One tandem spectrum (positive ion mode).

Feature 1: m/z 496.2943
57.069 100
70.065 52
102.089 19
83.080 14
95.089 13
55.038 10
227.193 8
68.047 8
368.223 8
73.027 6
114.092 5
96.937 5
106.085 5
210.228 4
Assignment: Tentative composition C28H44NNaO3P+. Another ion of the same compound would help confirm this. (p = 0.78). RT 3.0 min.
Peak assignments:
70.065: C4H8N+
68.047: C2H7NNa+
57.069: C4H9+

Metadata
Species: Antarctic bacteria
MS platform: Agilent QTOF
Preparation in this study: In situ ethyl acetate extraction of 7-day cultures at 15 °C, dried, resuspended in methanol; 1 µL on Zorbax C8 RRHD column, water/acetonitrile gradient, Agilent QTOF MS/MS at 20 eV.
Medium: CGA
Treatment: lipopolysaccharide (LPS)
Data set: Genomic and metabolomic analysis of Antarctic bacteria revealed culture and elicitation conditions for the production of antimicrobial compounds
